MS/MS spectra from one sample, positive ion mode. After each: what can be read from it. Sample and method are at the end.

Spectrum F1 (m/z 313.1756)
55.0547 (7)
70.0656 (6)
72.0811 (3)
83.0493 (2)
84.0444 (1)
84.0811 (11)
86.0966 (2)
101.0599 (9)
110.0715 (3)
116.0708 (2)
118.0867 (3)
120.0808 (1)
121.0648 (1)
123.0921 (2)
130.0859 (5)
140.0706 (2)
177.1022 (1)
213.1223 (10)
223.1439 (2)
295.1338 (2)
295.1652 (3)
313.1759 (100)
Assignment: Tentative composition C15H25N2O5+. It comes off at 0.4 min.
Assigned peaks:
55.0547: C4H7+
70.0656: C4H8N+
72.0811: C4H10N+
83.0493: C5H7O+
84.0444: C4H6NO+
84.0811: C5H10N+
86.0966: C5H12N+
101.0599: C5H9O2+
116.0708: C5H10NO2+
118.0867: C5H12NO2+
120.0808: C8H10N+
121.0648: C8H9O+
123.0921: C7H11N2+
130.0859: C6H12NO2+
140.0706: C7H10NO2+
177.1022: C10H13N2O+
223.1439: C12H19N2O2+
295.1652: C15H23N2O4+
313.1759: C15H25N2O5+ precursor

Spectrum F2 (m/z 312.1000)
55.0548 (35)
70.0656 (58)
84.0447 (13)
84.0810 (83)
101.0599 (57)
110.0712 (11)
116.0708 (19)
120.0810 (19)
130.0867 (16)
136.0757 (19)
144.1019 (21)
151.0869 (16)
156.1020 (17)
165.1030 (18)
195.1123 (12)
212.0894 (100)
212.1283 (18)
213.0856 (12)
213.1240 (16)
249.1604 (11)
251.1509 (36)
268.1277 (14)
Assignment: Small ions: 165.1030 C9H13N2O+, 156.1020 C8H14NO2+, 151.0869 C8H11N2O+, 144.1019 C7H14NO2+, 136.0757 C8H10NO+, 130.0867 C6H12NO2+, 120.0810 C8H10N+, 116.0708 C5H10NO2+, 110.0712 C5H8N3+, 101.0599 C5H9O2+, 84.0810 C5H10N+, 84.0447 C4H6NO+, 70.0656 C4H8N+, 55.0548 C4H7+. Often a marker: 136.0757 (tyrosine immonium), 120.0810 (phenylalanine immonium), 84.0810 (lysine or pipecolate immonium); isomers are possible. It comes off at 0.5 min.

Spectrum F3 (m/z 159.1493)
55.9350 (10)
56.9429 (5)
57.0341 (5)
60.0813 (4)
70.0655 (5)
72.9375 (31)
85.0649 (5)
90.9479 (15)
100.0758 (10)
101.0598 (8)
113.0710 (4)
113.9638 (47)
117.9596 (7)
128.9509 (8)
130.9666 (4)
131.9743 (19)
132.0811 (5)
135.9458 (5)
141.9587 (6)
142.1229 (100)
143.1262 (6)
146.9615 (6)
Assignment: Likely formula C8H18N2O ([M+H]+, ion C8H19N2O+). Much of the strong signal is not assigned to this ion. It comes off at 0.5 min.

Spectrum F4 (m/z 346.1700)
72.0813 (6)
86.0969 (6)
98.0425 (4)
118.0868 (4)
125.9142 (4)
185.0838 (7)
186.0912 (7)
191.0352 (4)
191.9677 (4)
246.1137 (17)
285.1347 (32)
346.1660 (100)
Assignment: Small ions: 118.0868 C5H12NO2+, 86.0969 C5H12N+, 72.0813 C4H10N+. Often a marker: 86.0969 (leucine or isoleucine immonium); isomers are possible. It comes off at 0.8 min.

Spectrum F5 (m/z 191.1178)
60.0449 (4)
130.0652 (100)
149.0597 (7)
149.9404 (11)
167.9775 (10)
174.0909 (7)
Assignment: [M+H]+ of C11H14N2O, probably Tryptophanol, NC(CO)Cc1c[nH]c2ccccc12. Class: Indoles and derivatives. It comes off at 1.1 min.
Assigned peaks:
60.0449: C2H6NO+
130.0652: C9H8N+ indolylmethyl (quinolinium)
174.0909: C11H12NO+
Chance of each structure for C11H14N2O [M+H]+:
Tryptophanol, NC(CO)Cc1c[nH]c2ccccc12 70%
not listed 30%

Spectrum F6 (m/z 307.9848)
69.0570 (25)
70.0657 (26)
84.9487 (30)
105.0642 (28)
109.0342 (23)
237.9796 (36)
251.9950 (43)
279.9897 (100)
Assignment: Losses from the precursor: CO to 279.9897. Small ions: 70.0657 C4H8N+. Often a marker: 70.0657 (proline immonium); isomers are possible. It comes off at 1.6 min.

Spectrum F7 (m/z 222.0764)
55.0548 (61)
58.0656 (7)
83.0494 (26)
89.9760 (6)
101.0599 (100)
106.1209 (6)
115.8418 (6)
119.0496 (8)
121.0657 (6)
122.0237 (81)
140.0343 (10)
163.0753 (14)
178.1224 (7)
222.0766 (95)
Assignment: Tentative composition C11H12NO4+. Another ion of the same compound would help confirm this. It comes off at 2.3 min.
Assigned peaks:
55.0548: C4H7+
58.0656: C3H8N+
83.0494: C5H7O+
101.0599: C5H9O2+
119.0496: C8H7O+
121.0657: C8H9O+
122.0237: C6H4NO2+
140.0343: C6H6NO3+
163.0753: C10H11O2+
222.0766: C11H12NO4+ precursor

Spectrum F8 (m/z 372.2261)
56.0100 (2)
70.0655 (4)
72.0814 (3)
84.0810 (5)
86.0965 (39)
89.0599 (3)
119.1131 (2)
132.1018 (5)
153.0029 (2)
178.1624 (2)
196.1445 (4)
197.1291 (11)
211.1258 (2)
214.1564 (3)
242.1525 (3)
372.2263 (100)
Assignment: Likely formula C19H31N3O3 ([M+Na]+, ion C19H31N3NaO3+). Class: Carboxylic acids and derivatives. Another ion of the same compound would help confirm this. It comes off at 2.7 min.
Assigned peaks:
70.0655: C4H8N+
72.0814: C4H10N+
84.0810: C5H10N+
86.0965: C5H12N+
132.1018: C6H14NO2+
196.1445: C10H18N3O+
197.1291: C10H17N2O2+
214.1564: C13H21NNa+
242.1525: C14H21NNaO+
372.2263: C19H31N3NaO3+ precursor

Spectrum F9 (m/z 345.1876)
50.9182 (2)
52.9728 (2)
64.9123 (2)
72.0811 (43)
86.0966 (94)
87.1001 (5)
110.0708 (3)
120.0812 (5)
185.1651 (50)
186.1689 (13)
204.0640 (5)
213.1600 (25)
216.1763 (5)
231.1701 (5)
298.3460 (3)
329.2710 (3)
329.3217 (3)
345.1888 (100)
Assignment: Tentative composition C13H25N6O5+. This spectrum alone may not be enough to confirm it. It comes off at 2.9 min.
Assigned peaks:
72.0811: C4H10N+
86.0966: C5H12N+
120.0812: C8H10N+
185.1651: C10H21N2O+
213.1600: C11H21N2O2+
231.1701: C11H23N2O3+
345.1888: C13H25N6O5+ precursor

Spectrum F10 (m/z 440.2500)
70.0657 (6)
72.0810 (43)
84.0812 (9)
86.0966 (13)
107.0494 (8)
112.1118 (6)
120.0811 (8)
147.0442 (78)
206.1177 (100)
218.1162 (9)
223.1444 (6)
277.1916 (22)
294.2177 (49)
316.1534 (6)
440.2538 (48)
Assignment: Tentative composition C20H34N5O6+. Another ion of the same compound would help confirm this. It comes off at 2.9 min.
Assigned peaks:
70.0657: C4H8N+
72.0810: C4H10N+
84.0812: C5H10N+
86.0966: C5H12N+
107.0494: C7H7O+
112.1118: C7H14N+
120.0811: C8H10N+
147.0442: C9H7O2+
206.1177: C12H16NO2+
223.1444: C12H19N2O2+
277.1916: C16H25N2O2+
294.2177: C16H28N3O2+
316.1534: C18H22NO4+
440.2538: C20H34N5O6+ precursor

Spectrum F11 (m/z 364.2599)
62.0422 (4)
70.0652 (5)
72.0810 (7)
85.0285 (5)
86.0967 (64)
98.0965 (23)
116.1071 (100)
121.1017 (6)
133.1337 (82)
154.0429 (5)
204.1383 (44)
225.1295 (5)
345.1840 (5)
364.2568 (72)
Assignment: Small ions: 133.1337 C6H17N2O+, 121.1017 C9H13+, 116.1071 C6H14NO+, 98.0965 C6H12N+, 86.0967 C5H12N+, 72.0810 C4H10N+. Often a marker: 86.0967 (leucine or isoleucine immonium); isomers are possible. Tentative formulas, best first: C20H34N3O3+ (score 0.35, explains 84%). It comes off at 3.0 min.

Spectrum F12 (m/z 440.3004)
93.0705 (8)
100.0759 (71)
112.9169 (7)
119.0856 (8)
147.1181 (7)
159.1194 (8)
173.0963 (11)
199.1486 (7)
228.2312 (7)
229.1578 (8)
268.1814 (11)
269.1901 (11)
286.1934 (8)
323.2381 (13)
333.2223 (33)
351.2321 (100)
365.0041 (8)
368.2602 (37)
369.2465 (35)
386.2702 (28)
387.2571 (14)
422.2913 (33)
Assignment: Tentative composition C24H42NO6+. It comes off at 3.4 min.
Assigned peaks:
93.0705: C7H9+
119.0856: C9H11+
173.0963: C12H13O+
199.1486: C15H19+
323.2381: C23H31O+
351.2321: C24H31O2+
368.2602: C24H34NO2+
386.2702: C24H36NO3+
422.2913: C24H40NO5+

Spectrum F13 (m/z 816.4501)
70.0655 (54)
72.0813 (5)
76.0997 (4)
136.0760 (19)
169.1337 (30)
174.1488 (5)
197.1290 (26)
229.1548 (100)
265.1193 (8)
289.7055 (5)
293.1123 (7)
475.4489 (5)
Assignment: Likely formula C40H61N7O11 ([M+H]+, ion C40H62N7O11+). Class: Carboxylic acids and derivatives. It comes off at 3.5 min.
Assigned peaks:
70.0655: C4H8N+
72.0813: C4H10N+
136.0760: C8H10NO+
169.1337: C9H17N2O+
174.1488: C9H20NO2+
197.1290: C10H17N2O2+
229.1548: C11H21N2O3+

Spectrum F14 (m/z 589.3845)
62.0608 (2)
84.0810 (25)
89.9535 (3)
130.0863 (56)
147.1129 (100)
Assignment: Tentative formulas, best first: C33H53N2O7+ (score 0.69, explains 94%). Under C33H53N2O7+: peaks explained: 147.1129 C6H15N2O2+, 130.0863 C6H12NO2+, 84.0810 C5H10N+. It comes off at 3.7 min.

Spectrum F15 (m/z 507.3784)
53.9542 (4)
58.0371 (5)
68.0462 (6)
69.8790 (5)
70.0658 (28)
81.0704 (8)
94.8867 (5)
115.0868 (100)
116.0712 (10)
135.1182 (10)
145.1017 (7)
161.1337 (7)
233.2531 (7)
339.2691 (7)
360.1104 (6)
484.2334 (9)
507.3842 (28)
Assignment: Likely formula C29H50N2O5 ([M+H]+, ion C29H51N2O5+). It comes off at 3.9 min.
Assigned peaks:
70.0658: C4H8N+
81.0704: C6H9+
115.0868: C5H11N2O+
116.0712: C5H10NO2+
145.1017: C11H13+
507.3842: C29H51N2O5+ precursor

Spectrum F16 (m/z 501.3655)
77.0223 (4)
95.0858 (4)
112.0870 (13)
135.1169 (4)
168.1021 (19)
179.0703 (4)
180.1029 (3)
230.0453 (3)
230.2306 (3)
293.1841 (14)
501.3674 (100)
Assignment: Likely Putrescine-CA, CC(CCC(=O)NCCCCN)C1CCC2C3C(O)CC4CC(O)CCC4(C)C3CC(O)C12C or a close isomer (C28H50N2O4, [M+Na]+). Class: Steroids and steroid derivatives. Another ion of the same compound would help confirm this. It comes off at 4.1 min.
Assigned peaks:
95.0858: C7H11+
135.1169: C10H15+
168.1021: C9H14NO2+
179.0703: C10H11O3+
180.1029: C10H14NO2+
293.1841: C14H26N2NaO3+
501.3674: C28H50N2NaO4+ precursor

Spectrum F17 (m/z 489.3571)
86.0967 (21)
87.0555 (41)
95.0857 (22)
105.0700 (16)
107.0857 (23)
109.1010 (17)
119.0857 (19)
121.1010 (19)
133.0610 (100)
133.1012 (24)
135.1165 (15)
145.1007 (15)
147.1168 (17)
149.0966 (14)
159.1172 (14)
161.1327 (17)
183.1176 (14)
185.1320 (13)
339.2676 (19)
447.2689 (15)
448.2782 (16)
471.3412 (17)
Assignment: Small ions: 161.1327 C12H17+, 159.1172 C12H15+, 149.0966 C10H13O+, 147.1168 C11H15+, 145.1007 C11H13+, 135.1165 C10H15+, 133.1012 C10H13+, 121.1010 C9H13+, 119.0857 C9H11+, 109.1010 C8H13+, 107.0857 C8H11+, 105.0700 C8H9+, 95.0857 C7H11+, 87.0555 C3H7N2O+, 86.0967 C5H12N+. Often a marker: 86.0967 (leucine or isoleucine immonium); isomers are possible. It comes off at 4.2 min.

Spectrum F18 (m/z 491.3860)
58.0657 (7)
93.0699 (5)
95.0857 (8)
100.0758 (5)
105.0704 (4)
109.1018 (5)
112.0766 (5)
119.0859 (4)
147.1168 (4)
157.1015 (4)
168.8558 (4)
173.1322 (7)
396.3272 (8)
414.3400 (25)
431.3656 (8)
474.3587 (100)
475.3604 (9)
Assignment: Tentative formulas, best first: C29H51N2O4+ (score 0.57, explains 76%). Under C29H51N2O4+: fragments: 474.3587 C29H48NO4+, 431.3656 C27H47N2O2+, 396.3272 C27H42NO+, 173.1322 C13H17+, 112.0766 C6H10NO+, 109.1018 C8H13+, 105.0704 C8H9+, 100.0758 C5H10NO+, 95.0857 C7H11+, 93.0699 C7H9+, 58.0657 C3H8N+. It comes off at 4.5 min.

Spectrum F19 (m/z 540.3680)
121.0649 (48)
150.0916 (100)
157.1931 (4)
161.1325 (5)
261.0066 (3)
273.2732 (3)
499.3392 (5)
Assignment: Tentative formulas, best first: C33H50NO5+ (score 0.70, explains 77%). The first would be C33H49NO5 as [M+H]+. Under C33H50NO5+: assigned ions: 161.1325 C12H17+, 150.0916 C9H12NO+, 121.0649 C8H9O+. It comes off at 4.8 min.

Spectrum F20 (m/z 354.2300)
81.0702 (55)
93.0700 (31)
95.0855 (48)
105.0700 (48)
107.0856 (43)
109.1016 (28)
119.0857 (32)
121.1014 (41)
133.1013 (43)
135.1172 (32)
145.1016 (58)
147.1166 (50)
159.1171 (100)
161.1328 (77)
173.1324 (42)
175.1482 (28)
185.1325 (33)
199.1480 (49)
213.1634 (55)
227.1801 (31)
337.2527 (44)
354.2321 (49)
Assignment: Small ions: 173.1324 C13H17+, 161.1328 C12H17+, 159.1171 C12H15+, 147.1166 C11H15+, 145.1016 C11H13+, 135.1172 C10H15+, 133.1013 C10H13+, 121.1014 C9H13+, 119.0857 C9H11+, 109.1016 C8H13+, 107.0856 C8H11+, 105.0700 C8H9+, 95.0855 C7H11+, 93.0700 C7H9+, 81.0702 C6H9+. It comes off at 5.1 min.

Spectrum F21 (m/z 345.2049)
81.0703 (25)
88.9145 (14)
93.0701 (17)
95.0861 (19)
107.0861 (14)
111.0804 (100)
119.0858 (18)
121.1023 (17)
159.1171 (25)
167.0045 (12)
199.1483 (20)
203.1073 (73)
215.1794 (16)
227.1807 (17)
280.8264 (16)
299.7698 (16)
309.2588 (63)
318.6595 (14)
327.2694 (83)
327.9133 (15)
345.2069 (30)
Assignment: Tentative composition C21H29O4+. It comes off at 5.4 min.
Assigned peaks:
81.0703: C6H9+
93.0701: C7H9+
95.0861: C7H11+
107.0861: C8H11+
111.0804: C7H11O+
119.0858: C9H11+
121.1023: C9H13+
159.1171: C12H15+
199.1483: C15H19+
203.1073: C13H15O2+
215.1794: C16H23+
227.1807: C17H23+
345.2069: C21H29O4+ precursor

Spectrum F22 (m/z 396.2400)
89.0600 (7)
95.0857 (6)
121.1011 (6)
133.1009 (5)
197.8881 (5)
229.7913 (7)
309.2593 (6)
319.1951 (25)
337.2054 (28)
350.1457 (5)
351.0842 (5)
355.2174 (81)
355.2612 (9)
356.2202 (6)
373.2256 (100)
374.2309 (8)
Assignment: Small ions: 133.1009 C10H13+, 121.1011 C9H13+, 95.0857 C7H11+, 89.0600 C4H9O2+. It comes off at 5.4 min.

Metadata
Species: Rattus norvegicus
MS platform: Q Exactive
Preparation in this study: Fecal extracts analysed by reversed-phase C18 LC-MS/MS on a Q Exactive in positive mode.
Treatment: control diet
Material: feces
Study: ONR Primary - Rat - fecal
